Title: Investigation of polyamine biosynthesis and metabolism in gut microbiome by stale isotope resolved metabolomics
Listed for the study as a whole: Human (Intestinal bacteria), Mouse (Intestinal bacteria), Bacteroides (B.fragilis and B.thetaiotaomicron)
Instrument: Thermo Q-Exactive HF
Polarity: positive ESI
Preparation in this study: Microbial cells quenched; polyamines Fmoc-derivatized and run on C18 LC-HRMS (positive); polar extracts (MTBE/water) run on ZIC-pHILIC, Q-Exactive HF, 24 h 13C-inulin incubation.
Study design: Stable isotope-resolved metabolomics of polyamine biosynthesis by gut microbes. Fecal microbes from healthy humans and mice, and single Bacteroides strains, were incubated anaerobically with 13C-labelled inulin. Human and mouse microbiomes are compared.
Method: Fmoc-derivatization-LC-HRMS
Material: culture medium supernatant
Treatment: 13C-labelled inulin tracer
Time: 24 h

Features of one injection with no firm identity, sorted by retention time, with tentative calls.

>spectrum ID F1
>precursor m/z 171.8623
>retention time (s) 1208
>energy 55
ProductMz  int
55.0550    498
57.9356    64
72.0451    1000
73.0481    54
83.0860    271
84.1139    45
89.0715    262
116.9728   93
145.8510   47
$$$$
Not annotated.

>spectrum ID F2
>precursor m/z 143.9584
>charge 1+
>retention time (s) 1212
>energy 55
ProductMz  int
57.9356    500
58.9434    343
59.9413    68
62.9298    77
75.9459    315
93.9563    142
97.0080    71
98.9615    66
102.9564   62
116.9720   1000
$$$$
Reads as inorganic or metal-containing ion.

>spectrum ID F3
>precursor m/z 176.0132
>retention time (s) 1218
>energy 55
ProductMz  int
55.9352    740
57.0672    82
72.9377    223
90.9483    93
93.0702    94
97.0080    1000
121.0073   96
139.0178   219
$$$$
Likely iron adduct ion: FeC5H12O3+. A better scan would help confirm this.

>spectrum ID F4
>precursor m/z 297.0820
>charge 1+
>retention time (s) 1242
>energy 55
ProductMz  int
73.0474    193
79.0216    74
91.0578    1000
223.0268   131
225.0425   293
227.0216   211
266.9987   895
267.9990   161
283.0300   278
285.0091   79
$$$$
Reads as siloxane background ion.

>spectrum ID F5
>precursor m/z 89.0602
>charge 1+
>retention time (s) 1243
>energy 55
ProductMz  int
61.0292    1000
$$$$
C4H9O2+; most likely C4H8O2 as [M+H]+. No structure assigned.
Annotated peaks: 61.0292: C2H5O2+ loss of C2H4
Possible structures for C4H8O2 [M+H]+ (probability): Ethyl acetate, CCOC(C)=O, p=0.41 | 2-methoxy-3-methyloxirane, COC1OC1C, p=0.05 | 2-methyloxetan-2-ol, CC1(O)CCO1, p=0.04 | something else, p=0.50

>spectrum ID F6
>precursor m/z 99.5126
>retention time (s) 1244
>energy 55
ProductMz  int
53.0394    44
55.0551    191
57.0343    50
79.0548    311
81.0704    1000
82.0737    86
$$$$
No annotation. The spectrum may be mixed.

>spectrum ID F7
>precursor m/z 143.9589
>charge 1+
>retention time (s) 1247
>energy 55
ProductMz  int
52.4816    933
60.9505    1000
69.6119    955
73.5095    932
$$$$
Reads as inorganic or metal-containing ion. A better scan would help confirm this.

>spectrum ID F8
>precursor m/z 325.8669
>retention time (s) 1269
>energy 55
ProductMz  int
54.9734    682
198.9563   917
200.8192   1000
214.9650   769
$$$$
Reads as inorganic or metal-containing ion.

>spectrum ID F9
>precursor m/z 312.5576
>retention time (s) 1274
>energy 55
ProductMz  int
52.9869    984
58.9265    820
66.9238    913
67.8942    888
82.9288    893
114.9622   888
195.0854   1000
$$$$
Reads as inorganic or metal-containing ion.

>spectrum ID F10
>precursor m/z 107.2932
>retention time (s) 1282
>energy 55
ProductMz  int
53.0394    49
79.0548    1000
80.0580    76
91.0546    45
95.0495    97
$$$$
No annotation.

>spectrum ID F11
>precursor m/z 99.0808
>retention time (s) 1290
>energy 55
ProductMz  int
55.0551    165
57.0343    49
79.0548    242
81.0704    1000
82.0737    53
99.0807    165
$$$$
Neutral losses: H2O to 81.0704. Low-mass fragments fit 81.0704 C6H9+.

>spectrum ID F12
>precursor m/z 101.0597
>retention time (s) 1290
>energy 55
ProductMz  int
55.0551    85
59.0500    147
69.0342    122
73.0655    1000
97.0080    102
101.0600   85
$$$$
Best ion formula, uncertain: C5H9O2+.
Annotated peaks: 101.0600: C5H9O2+ (precursor) | 73.0655: C4H9O+ loss of CO | 69.0342: C4H5O+ loss of CH4O | 59.0500: C3H7O+ loss of C2H2O | 55.0551: C4H7+ loss of CH2O2
Possible structures for C5H8O2 [M+H]+ (probability): Acetylacetone, CC(=O)CC(C)=O, p=0.28 | something else, p=0.72

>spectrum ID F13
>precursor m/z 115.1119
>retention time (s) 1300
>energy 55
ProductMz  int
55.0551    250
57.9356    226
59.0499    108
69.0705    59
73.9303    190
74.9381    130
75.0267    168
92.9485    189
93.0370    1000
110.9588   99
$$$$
C7H15O+; most likely C7H14O as [M+H]+. No structure assigned. Much of the strong signal is not assigned to this ion.

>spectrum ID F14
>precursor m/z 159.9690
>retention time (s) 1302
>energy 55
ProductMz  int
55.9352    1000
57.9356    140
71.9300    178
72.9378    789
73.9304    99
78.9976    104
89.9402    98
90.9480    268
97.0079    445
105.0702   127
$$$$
Reads as inorganic or metal-containing ion.

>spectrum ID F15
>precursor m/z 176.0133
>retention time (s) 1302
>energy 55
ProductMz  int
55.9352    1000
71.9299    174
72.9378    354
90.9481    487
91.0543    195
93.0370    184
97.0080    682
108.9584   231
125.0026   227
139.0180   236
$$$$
Likely iron adduct ion: FeC5H12O3+. The spectrum may be mixed.

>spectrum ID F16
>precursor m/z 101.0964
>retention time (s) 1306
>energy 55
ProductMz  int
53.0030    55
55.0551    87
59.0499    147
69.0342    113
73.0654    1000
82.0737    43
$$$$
Best ion formula, uncertain: C6H13O+.
Annotated peaks: 73.0654: C4H9O+ loss of C2H4 | 59.0499: C3H7O+ loss of C3H6 | 55.0551: C4H7+ loss of C2H6O
Possible structures for C6H12O [M+H]+ (probability): 2-Methylpentanal, CCCC(C)C=O, p=0.18 | 2-Hexanone, CCCCC(C)=O, p=0.10 | 2-ethyl-2-methylcyclopropan-1-ol, CCC1(C)CC1O, p=0.05 | 1-ethoxy-2-methylcyclopropane, CCOC1CC1C, p=0.03 | something else, p=0.64

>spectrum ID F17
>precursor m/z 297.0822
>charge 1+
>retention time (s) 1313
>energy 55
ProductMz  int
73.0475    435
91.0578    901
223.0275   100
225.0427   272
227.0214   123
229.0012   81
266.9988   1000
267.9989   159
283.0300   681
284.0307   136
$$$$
Reads as siloxane background ion.

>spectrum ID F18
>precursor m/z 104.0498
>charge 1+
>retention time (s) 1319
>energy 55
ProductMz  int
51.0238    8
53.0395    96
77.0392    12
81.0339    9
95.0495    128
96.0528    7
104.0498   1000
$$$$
Unknown.

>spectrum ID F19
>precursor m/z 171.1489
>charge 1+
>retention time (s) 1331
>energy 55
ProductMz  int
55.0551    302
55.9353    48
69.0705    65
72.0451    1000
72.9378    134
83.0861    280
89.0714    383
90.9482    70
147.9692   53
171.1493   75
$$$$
C9H19N2O+; most likely C9H18N2O as [M+H]+. No structure assigned. A better scan would help confirm this.
Annotated peaks: 171.1493: C9H19N2O+ (precursor) | 89.0714: C3H9N2O+ loss of C6H10 | 83.0861: C6H11+ loss of C3H8N2O | 72.0451: C3H6NO+ loss of C6H13N | 69.0705: C5H9+ | 55.0551: C4H7+
Possible structures for C9H18N2O [M+H]+ (probability): 3-Cyclohexyl-1,1-dimethylurea, CN(C)C(=O)NC1CCCCC1, p=0.26 | something else, p=0.74

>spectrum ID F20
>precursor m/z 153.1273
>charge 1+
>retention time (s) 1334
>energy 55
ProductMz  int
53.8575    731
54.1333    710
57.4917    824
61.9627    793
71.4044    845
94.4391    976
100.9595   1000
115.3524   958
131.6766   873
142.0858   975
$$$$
Best ion formula, uncertain: C10H17O+. Much of the strong signal is not assigned to this ion.

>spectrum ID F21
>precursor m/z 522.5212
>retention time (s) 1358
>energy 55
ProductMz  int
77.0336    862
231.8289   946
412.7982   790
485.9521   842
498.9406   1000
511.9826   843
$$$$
Reads as inorganic or metal-containing ion.

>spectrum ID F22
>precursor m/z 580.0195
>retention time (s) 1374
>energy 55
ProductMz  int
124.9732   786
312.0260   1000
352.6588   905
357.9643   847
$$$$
Reads as inorganic or metal-containing ion.

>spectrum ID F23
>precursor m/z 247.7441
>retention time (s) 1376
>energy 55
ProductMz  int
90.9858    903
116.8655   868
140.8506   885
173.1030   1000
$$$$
Reads as inorganic or metal-containing ion.

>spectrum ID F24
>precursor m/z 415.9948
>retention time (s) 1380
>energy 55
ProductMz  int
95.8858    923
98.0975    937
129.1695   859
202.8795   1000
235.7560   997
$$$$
Reads as inorganic or metal-containing ion.

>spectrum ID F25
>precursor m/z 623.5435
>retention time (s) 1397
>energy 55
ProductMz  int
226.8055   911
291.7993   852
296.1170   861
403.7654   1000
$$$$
Reads as inorganic or metal-containing ion.

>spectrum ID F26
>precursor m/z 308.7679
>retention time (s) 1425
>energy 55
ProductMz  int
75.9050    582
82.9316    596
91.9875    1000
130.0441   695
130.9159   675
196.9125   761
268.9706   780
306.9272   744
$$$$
Reads as inorganic or metal-containing ion.

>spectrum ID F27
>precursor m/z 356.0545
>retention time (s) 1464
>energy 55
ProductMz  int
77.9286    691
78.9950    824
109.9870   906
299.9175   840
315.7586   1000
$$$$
Reads as inorganic or metal-containing ion.

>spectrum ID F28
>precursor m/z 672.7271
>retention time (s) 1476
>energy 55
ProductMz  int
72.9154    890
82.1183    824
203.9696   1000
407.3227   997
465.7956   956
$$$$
Reads as inorganic or metal-containing ion.

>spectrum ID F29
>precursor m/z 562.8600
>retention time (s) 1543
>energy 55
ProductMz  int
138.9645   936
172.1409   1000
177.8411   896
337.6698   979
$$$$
Reads as inorganic or metal-containing ion.

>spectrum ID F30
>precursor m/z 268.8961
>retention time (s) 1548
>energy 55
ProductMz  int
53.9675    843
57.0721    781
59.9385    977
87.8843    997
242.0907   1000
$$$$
Reads as inorganic or metal-containing ion.
